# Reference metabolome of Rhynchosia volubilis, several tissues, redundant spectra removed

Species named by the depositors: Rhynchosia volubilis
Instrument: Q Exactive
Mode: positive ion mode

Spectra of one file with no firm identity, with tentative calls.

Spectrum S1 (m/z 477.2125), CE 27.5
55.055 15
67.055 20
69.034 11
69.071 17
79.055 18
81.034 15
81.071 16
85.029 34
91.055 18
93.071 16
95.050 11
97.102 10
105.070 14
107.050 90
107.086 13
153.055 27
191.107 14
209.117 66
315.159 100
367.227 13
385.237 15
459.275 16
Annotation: Best ion formula, uncertain: C25H33O9+.
Assigned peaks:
315.159 C19H23O4+
209.117 C12H17O3+
191.107 C12H15O2+
153.055 C8H9O3+
107.086 C8H11+
107.050 C7H7O+
105.070 C8H9+
97.102 C7H13+
95.050 C6H7O+
93.071 C7H9+
91.055 C7H7+
85.029 C4H5O2+
81.071 C6H9+
81.034 C5H5O+
79.055 C6H7+
69.071 C5H9+
69.034 C4H5O+
67.055 C5H7+
55.055 C4H7+

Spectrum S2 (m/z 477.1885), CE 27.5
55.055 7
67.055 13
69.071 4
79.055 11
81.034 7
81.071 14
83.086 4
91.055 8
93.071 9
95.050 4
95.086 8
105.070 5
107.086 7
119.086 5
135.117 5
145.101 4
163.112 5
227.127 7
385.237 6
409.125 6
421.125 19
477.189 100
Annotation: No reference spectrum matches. No confident formula. Mass differences fit C4H8 to 421.125. Low-mass fragments fit 163.112 C11H15O+, 145.101 C11H13+, 135.117 C10H15+, 119.086 C9H11+, 107.086 C8H11+, 105.070 C8H9+, 95.086 C7H11+, 95.050 C6H7O+.

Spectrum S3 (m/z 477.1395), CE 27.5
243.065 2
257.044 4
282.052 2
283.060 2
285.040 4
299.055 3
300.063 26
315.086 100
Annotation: Likely cirsimarin, COc1cc2oc(-c3ccc(OC4OC(CO)C(O)C(O)C4O)cc3)cc(=O)c2c(O)c1OC or a close isomer (C23H24O11, [M+H]+). Likely class: Flavonoids.
Assigned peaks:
315.086 C17H15O6+
300.063 C16H12O6+•
285.040 C15H9O6+

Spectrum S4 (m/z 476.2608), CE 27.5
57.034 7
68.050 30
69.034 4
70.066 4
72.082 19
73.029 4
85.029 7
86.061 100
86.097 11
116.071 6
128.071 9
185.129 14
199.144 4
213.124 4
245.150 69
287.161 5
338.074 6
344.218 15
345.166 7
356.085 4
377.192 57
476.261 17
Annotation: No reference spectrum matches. No confident formula. Mass differences fit C5H8O4 to 344.218. Low-mass fragments fit 128.071 C6H10NO2+, 116.071 C5H10NO2+.

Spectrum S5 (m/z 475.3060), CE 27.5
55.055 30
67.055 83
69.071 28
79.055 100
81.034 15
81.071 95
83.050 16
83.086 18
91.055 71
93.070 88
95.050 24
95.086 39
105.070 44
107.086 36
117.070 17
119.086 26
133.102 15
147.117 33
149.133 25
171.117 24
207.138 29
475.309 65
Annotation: Best ion formula, uncertain: C28H43O6+.
Assigned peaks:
475.309 precursor
207.138 C13H19O2+
171.117 C13H15+
149.133 C11H17+
147.117 C11H15+
133.102 C10H13+
119.086 C9H11+
117.070 C9H9+
107.086 C8H11+
105.070 C8H9+
95.086 C7H11+
95.050 C6H7O+
93.070 C7H9+
91.055 C7H7+
83.086 C6H11+
83.050 C5H7O+
81.071 C6H9+
81.034 C5H5O+
79.055 C6H7+
69.071 C5H9+
67.055 C5H7+
55.055 C4H7+

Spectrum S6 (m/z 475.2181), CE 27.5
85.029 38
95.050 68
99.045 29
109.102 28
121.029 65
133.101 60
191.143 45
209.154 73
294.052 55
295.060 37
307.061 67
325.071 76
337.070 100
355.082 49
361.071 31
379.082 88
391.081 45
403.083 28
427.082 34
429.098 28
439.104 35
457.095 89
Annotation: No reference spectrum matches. No confident formula. Low-mass fragments fit 133.101 C10H13+, 109.102 C8H13+, 99.045 C5H7O2+, 95.050 C6H7O+.

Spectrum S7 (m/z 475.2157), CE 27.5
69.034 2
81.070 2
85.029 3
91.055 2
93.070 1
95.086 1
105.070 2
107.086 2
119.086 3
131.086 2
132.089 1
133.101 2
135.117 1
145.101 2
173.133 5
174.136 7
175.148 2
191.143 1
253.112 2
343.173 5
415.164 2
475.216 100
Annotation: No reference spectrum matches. No confident formula. Mass differences fit C5H8O4 to 343.173. Low-mass fragments fit 173.133 C13H17+, 135.117 C10H15+, 133.101 C10H13+, 131.086 C10H11+, 119.086 C9H11+, 107.086 C8H11+, 105.070 C8H9+, 93.070 C7H9+, 91.055 C7H7+, 81.070 C6H9+.

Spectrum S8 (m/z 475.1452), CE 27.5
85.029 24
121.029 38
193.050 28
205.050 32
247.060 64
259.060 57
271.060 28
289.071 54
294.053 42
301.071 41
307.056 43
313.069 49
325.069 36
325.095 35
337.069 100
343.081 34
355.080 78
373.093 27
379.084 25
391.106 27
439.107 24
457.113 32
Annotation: Ion formula C20H27O13+; adduct and structure open.

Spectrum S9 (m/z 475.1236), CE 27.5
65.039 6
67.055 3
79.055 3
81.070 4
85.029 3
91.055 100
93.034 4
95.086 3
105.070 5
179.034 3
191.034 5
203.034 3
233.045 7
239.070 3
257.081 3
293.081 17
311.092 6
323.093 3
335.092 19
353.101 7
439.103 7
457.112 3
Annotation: Best ion formula, uncertain: C23H23O11+.
Assigned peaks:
439.103 C23H19O9+ (2 H2O lost)
335.092 C20H15O5+
311.092 C18H15O5+
293.081 C18H13O4+
233.045 C12H9O5+
191.034 C10H7O4+
105.070 C8H9+
93.034 C6H5O+
91.055 C7H7+
81.070 C6H9+
65.039 C5H5+

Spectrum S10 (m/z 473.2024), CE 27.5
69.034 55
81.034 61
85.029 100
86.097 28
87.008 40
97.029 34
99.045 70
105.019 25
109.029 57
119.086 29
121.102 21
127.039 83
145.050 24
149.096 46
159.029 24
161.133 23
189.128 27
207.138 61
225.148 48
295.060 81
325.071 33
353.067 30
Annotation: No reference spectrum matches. No confident formula. Mass differences fit C12H20O10 to 149.096. Low-mass fragments fit 161.133 C12H17+, 159.029 C6H7O5+, 149.096 C10H13O+, 145.050 C6H9O4+, 127.039 C6H7O3+, 121.102 C9H13+, 119.086 C9H11+, 109.029 C6H5O2+, 105.019 C3H5O4+, 99.045 C5H7O2+, 97.029 C5H5O2+, 87.008 C3H3O3+.

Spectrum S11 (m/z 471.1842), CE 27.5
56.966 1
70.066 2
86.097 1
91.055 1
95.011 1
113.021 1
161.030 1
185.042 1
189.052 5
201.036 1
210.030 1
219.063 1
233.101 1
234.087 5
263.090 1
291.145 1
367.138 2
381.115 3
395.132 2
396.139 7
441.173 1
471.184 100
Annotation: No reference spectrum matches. No confident formula. Mass differences fit CH2O to 441.173.

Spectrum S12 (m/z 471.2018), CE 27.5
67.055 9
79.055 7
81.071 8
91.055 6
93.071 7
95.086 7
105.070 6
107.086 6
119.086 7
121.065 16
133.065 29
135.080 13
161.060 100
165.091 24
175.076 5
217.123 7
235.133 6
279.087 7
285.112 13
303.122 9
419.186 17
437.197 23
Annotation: C26H31O8+; most likely C26H30O8 as [M+H]+. No structure assigned.
Assigned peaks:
285.112 C17H17O4+
279.087 C14H15O6+
235.133 C14H19O3+
217.123 C14H17O2+
175.076 C11H11O2+
165.091 C10H13O2+
161.060 C10H9O2+
135.080 C9H11O+
133.065 C9H9O+
121.065 C8H9O+
119.086 C9H11+
107.086 C8H11+
105.070 C8H9+
95.086 C7H11+
93.071 C7H9+
91.055 C7H7+
81.071 C6H9+
79.055 C6H7+
67.055 C5H7+

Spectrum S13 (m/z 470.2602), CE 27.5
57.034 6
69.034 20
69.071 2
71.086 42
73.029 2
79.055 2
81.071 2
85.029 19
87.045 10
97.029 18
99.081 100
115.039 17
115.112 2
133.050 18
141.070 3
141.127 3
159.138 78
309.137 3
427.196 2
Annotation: Best ion formula, uncertain: C20H40NO11+.
Assigned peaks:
159.138 C9H19O2+
133.050 C5H9O4+
115.039 C5H7O3+
99.081 C6H11O+
97.029 C5H5O2+
87.045 C4H7O2+
85.029 C4H5O2+
71.086 C5H11+
69.034 C4H5O+
57.034 C3H5O+

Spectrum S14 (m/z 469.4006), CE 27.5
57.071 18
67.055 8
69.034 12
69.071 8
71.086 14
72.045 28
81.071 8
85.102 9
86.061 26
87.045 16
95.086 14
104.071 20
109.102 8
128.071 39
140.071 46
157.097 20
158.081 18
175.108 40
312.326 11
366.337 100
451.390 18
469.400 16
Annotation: Best ion formula, uncertain: C27H53N2O4+.
Assigned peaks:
469.400 precursor
451.390 C27H51N2O3+ (H2O lost)
366.337 C23H44NO2+
312.326 C20H42NO+
175.108 C7H15N2O3+
158.081 C7H12NO3+
157.097 C7H13N2O2+
140.071 C7H10NO2+
128.071 C6H10NO2+
109.102 C8H13+
104.071 C4H10NO2+
95.086 C7H11+
87.045 C4H7O2+
86.061 C4H8NO+
85.102 C6H13+
81.071 C6H9+
72.045 C3H6NO+
71.086 C5H11+
69.071 C5H9+
69.034 C4H5O+
67.055 C5H7+
57.071 C4H9+

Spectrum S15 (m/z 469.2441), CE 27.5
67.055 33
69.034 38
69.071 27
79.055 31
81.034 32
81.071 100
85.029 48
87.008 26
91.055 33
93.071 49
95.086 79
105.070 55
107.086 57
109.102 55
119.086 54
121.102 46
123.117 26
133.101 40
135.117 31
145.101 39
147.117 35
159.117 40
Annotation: C24H37O9+; most likely C24H36O9 as [M+H]+. No structure assigned.
Assigned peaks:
159.117 C12H15+
147.117 C11H15+
145.101 C11H13+
135.117 C10H15+
133.101 C10H13+
123.117 C9H15+
121.102 C9H13+
119.086 C9H11+
109.102 C8H13+
107.086 C8H11+
105.070 C8H9+
95.086 C7H11+
93.071 C7H9+
91.055 C7H7+
87.008 C3H3O3+
85.029 C4H5O2+
81.071 C6H9+
81.034 C5H5O+
79.055 C6H7+
69.071 C5H9+
69.034 C4H5O+
67.055 C5H7+

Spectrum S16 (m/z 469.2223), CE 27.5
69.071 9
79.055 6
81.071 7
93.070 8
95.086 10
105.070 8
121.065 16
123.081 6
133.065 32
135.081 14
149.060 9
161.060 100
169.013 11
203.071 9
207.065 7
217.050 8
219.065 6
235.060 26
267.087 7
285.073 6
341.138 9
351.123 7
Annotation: Best ion formula, uncertain: C27H33O7+.
Assigned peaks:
351.123 C21H19O5+
341.138 C20H21O5+
267.087 C13H15O6+
235.060 C12H11O5+
219.065 C12H11O4+
217.050 C12H9O4+
207.065 C11H11O4+
203.071 C12H11O3+
169.013 C7H5O5+
161.060 C10H9O2+
149.060 C9H9O2+
135.081 C9H11O+
133.065 C9H9O+
123.081 C8H11O+
121.065 C8H9O+
105.070 C8H9+
95.086 C7H11+
93.070 C7H9+
81.071 C6H9+
79.055 C6H7+
69.071 C5H9+

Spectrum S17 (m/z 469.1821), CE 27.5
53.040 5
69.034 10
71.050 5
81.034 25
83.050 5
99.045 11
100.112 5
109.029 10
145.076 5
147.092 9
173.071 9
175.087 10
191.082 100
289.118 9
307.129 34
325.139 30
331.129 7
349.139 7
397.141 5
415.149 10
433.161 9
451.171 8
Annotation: Best ion formula, uncertain: C21H29N2O10+.
Assigned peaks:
451.171 C21H27N2O9+ (H2O lost)
433.161 C21H25N2O8+ (2 H2O lost)
397.141 C21H21N2O6+ (H8O4 lost)
331.129 C17H19N2O5+
325.139 C15H21N2O6+
307.129 C15H19N2O5+
289.118 C15H17N2O4+
191.082 C10H11N2O2+
175.087 C10H11N2O+
173.071 C10H9N2O+
147.092 C9H11N2+
145.076 C9H9N2+
109.029 C6H5O2+
100.112 C6H14N+
99.045 C5H7O2+
83.050 C5H7O+
81.034 C5H5O+
71.050 C4H7O+
69.034 C4H5O+
53.040 C4H5+

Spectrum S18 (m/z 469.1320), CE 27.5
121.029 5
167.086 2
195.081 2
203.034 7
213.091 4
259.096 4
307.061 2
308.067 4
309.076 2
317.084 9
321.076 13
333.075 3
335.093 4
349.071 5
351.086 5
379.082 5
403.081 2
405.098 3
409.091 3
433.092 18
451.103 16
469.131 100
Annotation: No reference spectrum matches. No confident formula. Low-mass fragments fit 167.086 C13H11+.

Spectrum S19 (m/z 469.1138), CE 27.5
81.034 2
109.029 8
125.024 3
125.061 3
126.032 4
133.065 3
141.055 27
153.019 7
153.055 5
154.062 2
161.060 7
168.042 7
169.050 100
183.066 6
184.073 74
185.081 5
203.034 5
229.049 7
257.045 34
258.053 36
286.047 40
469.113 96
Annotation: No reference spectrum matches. Formula candidates: C24H21O10+, score 0.89. If C24H21O10+: main product ions: 257.045 C14H9O5+, 229.049 C13H9O4+, 203.034 C11H7O4+, 185.081 C9H13O4+, 183.066 C9H11O4+, 169.050 C8H9O4+, 161.060 C10H9O2+, 153.055 C8H9O3+, 153.019 C7H5O4+, 141.055 C7H9O3+, 109.029 C6H5O2+.

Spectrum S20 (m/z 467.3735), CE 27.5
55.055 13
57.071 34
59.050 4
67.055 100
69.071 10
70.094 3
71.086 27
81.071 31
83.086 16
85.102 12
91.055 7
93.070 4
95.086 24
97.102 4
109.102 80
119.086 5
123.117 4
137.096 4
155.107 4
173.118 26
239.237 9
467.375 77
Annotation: Best ion formula, uncertain: C28H51O5+.
Assigned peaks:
467.375 precursor
239.237 C16H31O+
173.118 C9H17O3+
155.107 C9H15O2+
123.117 C9H15+
119.086 C9H11+
109.102 C8H13+
97.102 C7H13+
95.086 C7H11+
93.070 C7H9+
91.055 C7H7+
85.102 C6H13+
83.086 C6H11+
81.071 C6H9+
71.086 C5H11+
69.071 C5H9+
67.055 C5H7+
57.071 C4H9+
55.055 C4H7+

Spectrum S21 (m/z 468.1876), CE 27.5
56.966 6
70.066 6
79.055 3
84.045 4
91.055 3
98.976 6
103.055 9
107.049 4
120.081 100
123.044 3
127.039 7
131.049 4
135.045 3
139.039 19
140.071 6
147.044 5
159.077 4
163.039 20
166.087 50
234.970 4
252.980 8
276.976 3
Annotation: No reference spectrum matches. No confident formula. Low-mass fragments fit 166.087 C9H12NO2+, 140.071 C7H10NO2+, 139.039 C7H7O3+, 127.039 C6H7O3+, 120.081 C8H10N+, 103.055 C8H7+.

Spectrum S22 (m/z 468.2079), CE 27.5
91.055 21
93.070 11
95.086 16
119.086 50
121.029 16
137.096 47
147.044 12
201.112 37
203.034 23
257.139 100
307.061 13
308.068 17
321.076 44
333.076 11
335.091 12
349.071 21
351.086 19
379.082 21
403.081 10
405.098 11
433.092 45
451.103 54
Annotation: Best ion formula, uncertain: C19H34NO12+.
Assigned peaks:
257.139 C13H21O5+
203.034 C11H7O4+
201.112 C10H17O4+
147.044 C9H7O2+
137.096 C9H13O+
121.029 C7H5O2+
119.086 C9H11+
95.086 C7H11+
93.070 C7H9+
91.055 C7H7+
